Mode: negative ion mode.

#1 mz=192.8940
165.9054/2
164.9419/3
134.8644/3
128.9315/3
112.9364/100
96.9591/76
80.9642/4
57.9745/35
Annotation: Reads as inorganic or metal-containing ion. It comes off at 12.7 min. Energy setting: 30.

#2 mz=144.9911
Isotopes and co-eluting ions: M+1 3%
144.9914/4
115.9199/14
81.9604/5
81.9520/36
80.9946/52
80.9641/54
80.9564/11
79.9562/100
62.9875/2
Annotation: Reads as inorganic or metal-containing ion. It comes off at 12.7 min. Energy setting: 30.

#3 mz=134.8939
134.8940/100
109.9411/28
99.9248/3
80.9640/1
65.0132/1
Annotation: Reads as inorganic or metal-containing ion. It comes off at 12.7 min. Energy setting: 30.

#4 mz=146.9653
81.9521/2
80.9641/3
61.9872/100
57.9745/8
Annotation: Reads as inorganic or metal-containing ion. It comes off at 12.7 min. Energy setting: 30.

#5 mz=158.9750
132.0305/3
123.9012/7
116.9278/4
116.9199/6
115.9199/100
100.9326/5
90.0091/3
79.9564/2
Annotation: Reads as inorganic or metal-containing ion. The spectrum may be mixed. It comes off at 12.7 min. Energy setting: 30.

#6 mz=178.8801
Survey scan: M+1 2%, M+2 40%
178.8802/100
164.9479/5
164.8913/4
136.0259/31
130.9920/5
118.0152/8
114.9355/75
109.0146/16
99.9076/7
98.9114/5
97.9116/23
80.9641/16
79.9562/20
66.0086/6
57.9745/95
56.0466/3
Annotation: Reads as inorganic or metal-containing ion. It comes off at 12.7 min. Energy setting: 30.

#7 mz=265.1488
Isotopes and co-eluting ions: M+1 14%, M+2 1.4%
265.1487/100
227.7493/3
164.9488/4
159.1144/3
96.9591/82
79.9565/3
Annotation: Ion formula C12H25O4S-; adduct and structure open. This scan alone may not settle the call. It comes off at 12.7 min. Energy setting: 30.

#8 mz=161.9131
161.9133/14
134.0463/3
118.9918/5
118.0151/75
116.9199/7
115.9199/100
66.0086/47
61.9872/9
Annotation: Reads as inorganic or metal-containing ion. The spectrum may be mixed. It comes off at 12.7 min. Energy setting: 30.

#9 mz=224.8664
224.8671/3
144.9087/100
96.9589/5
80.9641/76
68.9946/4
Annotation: Reads as inorganic or metal-containing ion. It comes off at 12.7 min. Energy setting: 30.

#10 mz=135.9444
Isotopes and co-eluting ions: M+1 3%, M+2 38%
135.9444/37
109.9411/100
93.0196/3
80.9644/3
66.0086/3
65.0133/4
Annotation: Reads as inorganic or metal-containing ion. This scan alone may not settle the call. It comes off at 12.7 min. Energy setting: 30.

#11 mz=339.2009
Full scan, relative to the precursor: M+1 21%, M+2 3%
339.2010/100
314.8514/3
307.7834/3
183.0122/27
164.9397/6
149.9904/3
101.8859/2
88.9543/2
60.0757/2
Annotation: Likely formula C19H32O3S ([M-H]-, ion C19H31O3S-). This scan alone may not settle the call. It comes off at 12.8 min. Energy setting: 30.

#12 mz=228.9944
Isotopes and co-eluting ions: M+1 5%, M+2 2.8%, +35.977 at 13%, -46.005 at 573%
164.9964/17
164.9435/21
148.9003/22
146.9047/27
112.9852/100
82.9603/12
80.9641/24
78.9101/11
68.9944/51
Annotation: Reads as inorganic or metal-containing ion. It comes off at 12.8 min. Energy setting: 30.

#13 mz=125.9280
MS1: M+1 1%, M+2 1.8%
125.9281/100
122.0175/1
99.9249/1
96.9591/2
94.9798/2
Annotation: Reads as inorganic or metal-containing ion. It comes off at 12.8 min. Energy setting: 30.

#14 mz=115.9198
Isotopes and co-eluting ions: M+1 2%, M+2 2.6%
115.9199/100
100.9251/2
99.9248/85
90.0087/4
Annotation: Reads as inorganic or metal-containing ion. It comes off at 12.8 min. Energy setting: 30.

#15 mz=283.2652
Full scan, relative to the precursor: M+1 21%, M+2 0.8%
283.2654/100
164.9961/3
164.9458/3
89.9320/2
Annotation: Best ion formula, uncertain: C18H35O2-. This scan alone may not settle the call. It comes off at 12.8 min. Energy setting: 30.

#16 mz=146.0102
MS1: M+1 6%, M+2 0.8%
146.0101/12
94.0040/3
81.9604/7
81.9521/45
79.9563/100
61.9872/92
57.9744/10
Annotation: Reads as inorganic or metal-containing ion. It comes off at 12.8 min. Energy setting: 30.

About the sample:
Source: Homo sapiens
Acquired on: Thermo Q Exactive Orbitrap
Material: cultured cells
Time: 24 h
Method: negative mode, reversed phase
Strain: 5637 bladder cancer cell line
Sample metadata: chromatography: Reversed phase; Acquity UPLC HSS T3 (150 x 2.1mm,1.8um); treatment: Hypoxia plus glucose restriction
Study: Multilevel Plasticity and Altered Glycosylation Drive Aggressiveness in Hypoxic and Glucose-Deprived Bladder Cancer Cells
